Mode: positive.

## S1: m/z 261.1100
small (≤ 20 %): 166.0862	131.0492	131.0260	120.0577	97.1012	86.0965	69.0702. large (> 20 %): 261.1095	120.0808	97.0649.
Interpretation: By mass alone: 120.0808 C8H10N+, 97.0649 C6H9O+, 69.0702 C5H9+. Commonly read as 120.0808 (phenylalanine immonium), though other structures fit. Observed at 3.1 min.

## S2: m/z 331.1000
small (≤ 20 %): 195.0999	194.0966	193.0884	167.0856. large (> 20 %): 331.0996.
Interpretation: Assigned ions: 194.0966 C14H12N+, 167.0856 C13H11+. Ion C21H16ClN2+, likely [M+H]+ of C21H15ClN2; structure open. Class: Azoles. Estimated probability 0.89. Observed at 3.3 min.
Candidates for C21H15ClN2 [M+H]+, with the chance of each: 2-(2-chlorophenyl)-4,5-diphenyl-1H-imidazole, Clc1ccccc1-c1nc(-c2ccccc2)c(-c2ccccc2)[nH]1 0.43; 2-(4-chlorophenyl)-4,5-diphenyl-1H-imidazole, Clc1ccc(-c2nc(-c3ccccc3)c(-c3ccccc3)[nH]2)cc1 0.25; 2-(3-chlorophenyl)-4,5-diphenyl-1H-imidazole, Clc1cccc(-c2nc(-c3ccccc3)c(-c3ccccc3)[nH]2)c1 0.07; not listed 0.25

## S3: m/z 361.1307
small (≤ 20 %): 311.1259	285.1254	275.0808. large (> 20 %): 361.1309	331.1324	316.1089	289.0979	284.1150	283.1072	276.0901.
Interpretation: Neutral losses: CH3NO to 316.1089. Assigned ions: 316.1089 C16H15FN3O3+, 289.0979 C15H14FN2O3+, 283.1072 C16H15N2O3+, 275.0808 C17H11N2O2+. [M+H]+ of C17H17FN4O4; a weak lead is O=NN1CCN(c2cc3c(cc2F)c(=O)c(C(=O)O)cn3C2CC2)CC1 or something close to it. Estimated probability 0.50. Observed at 3.0 min.
Candidates for C17H17FN4O4 [M+H]+, with the chance of each: O=NN1CCN(c2cc3c(cc2F)c(=O)c(C(=O)O)cn3C2CC2)CC1 0.26; not listed 0.74

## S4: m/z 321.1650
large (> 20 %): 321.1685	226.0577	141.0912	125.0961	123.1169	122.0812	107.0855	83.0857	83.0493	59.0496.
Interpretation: By mass alone: 141.0912 C8H13O2+, 107.0855 C8H11+, 83.0493 C5H7O+. Candidate ion formulas, none certain: C13H25N2O7+ 0.46. Observed at 3.1 min.

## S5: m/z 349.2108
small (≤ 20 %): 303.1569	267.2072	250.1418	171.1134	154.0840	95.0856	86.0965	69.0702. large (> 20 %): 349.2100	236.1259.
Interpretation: Ion C17H30N2NaO4+, likely [M+Na]+ of C17H30N2O4; structure open. Class: Carboxylic acids and derivatives. Another ion of the same compound would help confirm this. Estimated probability 0.85. Observed at 3.1 min.

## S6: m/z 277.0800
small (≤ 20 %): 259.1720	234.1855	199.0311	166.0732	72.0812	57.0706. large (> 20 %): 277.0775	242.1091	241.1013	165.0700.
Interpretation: Main product ions: 241.1013 C19H13+, 199.0311 C13H8Cl+, 165.0700 C13H9+. Best ion formula, uncertain: C19H14Cl+. Estimated probability 0.79. Observed at 3.2 min.
Candidates, with the chance of each: (2-Chlorophenyl)diphenylmethanol, OC(c1ccccc1)(c1ccccc1)c1ccccc1Cl as [M+H-H2O]+ 0.30; 9-(3-chlorophenyl)-4aH-fluorene, Clc1cccc(C2=C3C=CC=CC3c3ccccc32)c1 as [M+H]+ 0.04; not listed 0.66

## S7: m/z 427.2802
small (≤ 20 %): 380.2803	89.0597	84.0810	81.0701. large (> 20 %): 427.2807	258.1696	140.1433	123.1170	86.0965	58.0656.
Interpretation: Peaks explained: 258.1696 C13H24NO4+, 140.1433 C9H18N+, 123.1170 C9H15+, 86.0965 C5H12N+, 81.0701 C6H9+, 58.0656 C3H8N+. Ion C22H39N2O6+, likely [M+H]+ of C22H38N2O6; structure open. Estimated probability 0.72. Observed at 3.2 min.

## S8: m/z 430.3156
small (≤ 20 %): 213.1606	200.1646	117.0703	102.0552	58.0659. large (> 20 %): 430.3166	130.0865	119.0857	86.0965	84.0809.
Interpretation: Ion C23H44NO6+, likely [M+H]+ of C23H43NO6; structure open. Class: Fatty Acyls. A better scan would help confirm this. Estimated probability 0.78. Observed at 3.2 min.

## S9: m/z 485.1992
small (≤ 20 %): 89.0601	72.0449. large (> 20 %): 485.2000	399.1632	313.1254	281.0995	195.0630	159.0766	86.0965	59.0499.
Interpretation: By mass alone: 159.0766 C6H11N2O3+, 86.0965 C5H12N+, 59.0499 C3H7O+. Commonly read as 86.0965 (leucine or isoleucine immonium), though other structures fit. Candidate ion formulas, none certain: C19H29N6O9+ 0.10. Observed at 3.2 min.

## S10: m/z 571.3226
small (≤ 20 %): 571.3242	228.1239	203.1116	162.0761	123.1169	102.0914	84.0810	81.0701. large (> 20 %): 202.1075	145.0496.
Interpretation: Candidate ion formulas, none certain: C28H47N2O10+ 0.60. If C28H47N2O10+: peaks explained: 202.1075 C9H16NO4+, 145.0496 C6H9O4+, 123.1169 C9H15+, 102.0914 C5H12NO+, 84.0810 C5H10N+, 81.0701 C6H9+. Observed at 3.2 min.

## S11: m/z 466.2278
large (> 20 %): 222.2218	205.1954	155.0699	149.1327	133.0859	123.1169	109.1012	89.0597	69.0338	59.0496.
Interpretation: The ion is C20H36NO11+. Class: Carboxylic acids and derivatives. A better scan would help confirm this. Estimated probability 0.93. Observed at 3.0 min.

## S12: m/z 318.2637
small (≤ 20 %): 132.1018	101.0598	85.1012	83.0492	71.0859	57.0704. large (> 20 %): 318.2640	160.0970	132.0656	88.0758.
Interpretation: Best ion formula, uncertain: C17H36NO4+. Another ion of the same compound would help confirm this. Estimated probability 0.84. Observed at 3.2 min.

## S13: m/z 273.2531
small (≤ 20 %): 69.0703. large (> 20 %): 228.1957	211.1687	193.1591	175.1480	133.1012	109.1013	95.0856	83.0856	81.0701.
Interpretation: Neutral losses: C2H7N to 228.1957. By mass alone: 83.0856 C6H11+, 69.0703 C5H9+. Candidate ion formulas, none certain: C15H33N2O2+ 0.11. Observed at 3.3 min.

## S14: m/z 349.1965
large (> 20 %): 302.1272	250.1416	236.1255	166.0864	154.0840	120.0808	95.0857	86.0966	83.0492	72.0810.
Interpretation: By mass alone: 120.0808 C8H10N+, 83.0492 C5H7O+, 72.0810 C4H10N+. Commonly read as 120.0808 (phenylalanine immonium), though other structures fit. Candidate ion formulas, none certain: C15H29N2O7+ 0.34. Observed at 3.0 min.

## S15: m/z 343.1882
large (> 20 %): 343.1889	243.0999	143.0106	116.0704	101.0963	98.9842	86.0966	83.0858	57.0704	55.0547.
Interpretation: By mass alone: 86.0966 C5H12N+, 83.0858 C6H11+, 57.0704 C4H9+. Commonly read as 86.0966 (leucine or isoleucine immonium), though other structures fit. Observed at 3.3 min.

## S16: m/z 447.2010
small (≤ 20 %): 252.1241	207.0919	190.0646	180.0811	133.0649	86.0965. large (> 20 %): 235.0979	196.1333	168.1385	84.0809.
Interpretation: By mass alone: 168.1385 C10H18NO+, 84.0809 C5H10N+. Commonly read as 84.0809 (lysine or pipecolate immonium), though other structures fit. Observed at 3.3 min.

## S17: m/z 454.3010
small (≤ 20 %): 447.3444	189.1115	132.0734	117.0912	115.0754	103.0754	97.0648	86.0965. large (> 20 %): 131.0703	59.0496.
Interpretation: Fragments: 131.0703 C6H11O3+, 103.0754 C5H11O2+, 59.0496 C3H7O+. Best ion formula, uncertain: C21H44NO9+. Estimated probability 0.64. Observed at 3.1 min.

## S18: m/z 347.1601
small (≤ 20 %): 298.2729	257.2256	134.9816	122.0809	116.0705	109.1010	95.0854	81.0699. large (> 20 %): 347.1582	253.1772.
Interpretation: By mass alone: 122.0809 C4H12NO3+, 95.0854 C7H11+, 81.0699 C6H9+. Observed at 3.2 min.

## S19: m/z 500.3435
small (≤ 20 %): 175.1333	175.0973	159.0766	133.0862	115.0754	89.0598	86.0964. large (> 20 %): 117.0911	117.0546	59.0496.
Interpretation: Ion C23H50NO10+, likely [M+NH4]+ of C23H46O10; structure open. Estimated probability 0.82. Observed at 3.1 min.
Candidates for C23H46O10 [M+NH4]+, with the chance of each: CC(O)COC(C)COC(C)COC(C)COC(C)COC(C)COC(C)COCC(=O)O (in silico) 0.14; CC(CO)OCC(C)OCC(C)OCC(C)OCC(C)OCC(C)OCC(C)OCC(=O)O (in silico) 0.04; not listed 0.82

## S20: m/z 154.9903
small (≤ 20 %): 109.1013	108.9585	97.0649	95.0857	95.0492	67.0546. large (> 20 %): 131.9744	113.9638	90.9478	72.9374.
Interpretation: Reads as inorganic or metal-containing ion. Estimated probability 0.80. Observed at 3.0 min.

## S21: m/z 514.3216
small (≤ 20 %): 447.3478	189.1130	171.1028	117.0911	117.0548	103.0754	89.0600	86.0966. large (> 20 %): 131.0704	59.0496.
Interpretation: Main product ions: 131.0704 C6H11O3+, 117.0548 C5H9O3+, 103.0754 C5H11O2+, 59.0496 C3H7O+. Ion C23H48NO11+, likely [M+NH4]+ of C23H44O11; structure open. Estimated probability 0.89. Observed at 3.1 min.

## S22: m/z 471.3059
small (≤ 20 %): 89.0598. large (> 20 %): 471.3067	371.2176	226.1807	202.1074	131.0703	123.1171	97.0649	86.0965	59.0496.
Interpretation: Best ion formula, uncertain: C24H43N2O7+. A better scan would help confirm this. Estimated probability 0.74. Observed at 3.0 min.

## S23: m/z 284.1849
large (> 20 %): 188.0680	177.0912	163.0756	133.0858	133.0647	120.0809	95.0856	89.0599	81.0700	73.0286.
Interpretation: Best ion formula, uncertain: C15H26NO4+. Estimated probability 0.78. Observed at 3.1 min.

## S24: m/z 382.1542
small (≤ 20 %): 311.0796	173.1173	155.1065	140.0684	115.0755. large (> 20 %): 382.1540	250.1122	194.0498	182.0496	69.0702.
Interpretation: Neutral losses: C5H8O4 to 250.1122. [M+H]+ of C16H23N5O4S, probably CSc1nc(NCC=C(C)C)c2ncn(C3OC(CO)C(O)C3O)c2n1. Class: Purine nucleosides. Estimated probability 0.75. Observed at 3.0 min.
Candidates for C16H23N5O4S [M+H]+, with the chance of each: CSc1nc(NCC=C(C)C)c2ncn(C3OC(CO)C(O)C3O)c2n1 0.75; not listed 0.25

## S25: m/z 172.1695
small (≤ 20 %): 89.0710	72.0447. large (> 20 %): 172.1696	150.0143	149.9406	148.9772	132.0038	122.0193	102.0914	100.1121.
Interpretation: Fragments: 102.0914 C5H12NO+, 100.1121 C6H14N+, 72.0447 C3H6NO+. Ion C10H22NO+, likely [M+H]+ of C10H21NO; structure open. Some main peaks are unassigned, so the spectrum may be mixed. Observed at 3.2 min.

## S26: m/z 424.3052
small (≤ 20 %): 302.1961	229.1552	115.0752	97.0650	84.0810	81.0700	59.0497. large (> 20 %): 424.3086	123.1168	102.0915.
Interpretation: Main product ions: 123.1168 C9H15+, 102.0915 C5H12NO+. Ion C24H42NO5+, likely [M+H]+ of C24H41NO5; structure open. Estimated probability 0.87. Observed at 3.3 min.

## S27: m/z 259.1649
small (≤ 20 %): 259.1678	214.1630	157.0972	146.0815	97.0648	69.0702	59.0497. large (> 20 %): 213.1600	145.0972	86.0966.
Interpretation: Neutral losses: CH2O2 to 213.1600. Fragments: 213.1600 C11H21N2O2+, 145.0972 C6H13N2O2+, 86.0966 C5H12N+. [M+H]+ of C12H22N2O4; a weak lead is CC(C)CC(=NO)C(=O)NC(CC(C)C)C(=O)O or something close to it. Class: Carboxylic acids and derivatives. Estimated probability 0.59. Observed at 3.2 min.
Candidates for C12H22N2O4 [M+H]+, with the chance of each: CC(C)CC(=NO)C(=O)NC(CC(C)C)C(=O)O 0.59; CCC(C)C(NC(=O)C(CC(C)C)=NO)C(=O)O (in silico) 0.04; not listed 0.37

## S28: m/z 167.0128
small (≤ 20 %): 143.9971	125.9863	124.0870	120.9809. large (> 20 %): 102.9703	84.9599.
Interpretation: Reads as inorganic or metal-containing ion. Estimated probability 0.80. Observed at 3.3 min.

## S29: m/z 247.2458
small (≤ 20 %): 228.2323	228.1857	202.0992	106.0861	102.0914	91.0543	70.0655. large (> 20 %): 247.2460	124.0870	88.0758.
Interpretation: Best ion formula, uncertain: C14H32NO2+. The selected precursor is its M+1 isotope peak. Estimated probability 0.78. Observed at 3.0 min.

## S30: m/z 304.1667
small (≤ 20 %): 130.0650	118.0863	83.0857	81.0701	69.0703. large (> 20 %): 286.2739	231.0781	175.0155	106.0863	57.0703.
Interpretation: Ion C14H27NO4P+, likely [M+NH4]+ of C14H23O4P; structure open. A better scan would help confirm this. Estimated probability 0.90. Observed at 3.2 min.
Candidates for C14H23O4P [M+NH4]+, with the chance of each: dibutyl phenyl phosphate, CCCCOP(=O)(OCCCC)Oc1ccccc1 0.09; (2,4-ditert-butylphenyl) dihydrogen phosphate, CC(C)(C)c1ccc(OP(=O)(O)O)c(C(C)(C)C)c1 0.08; (3,5-ditert-butylphenyl) dihydrogen phosphate, CC(C)(C)c1cc(OP(=O)(O)O)cc(C(C)(C)C)c1 0.05; not listed 0.78

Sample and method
Source given for the study: environmental samples
Instrument: Q Exactive
Preparation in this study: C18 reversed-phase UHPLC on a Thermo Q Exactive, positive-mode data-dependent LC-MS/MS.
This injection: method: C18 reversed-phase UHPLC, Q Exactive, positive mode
Project: EMP 500 Metabolomics
Keywords: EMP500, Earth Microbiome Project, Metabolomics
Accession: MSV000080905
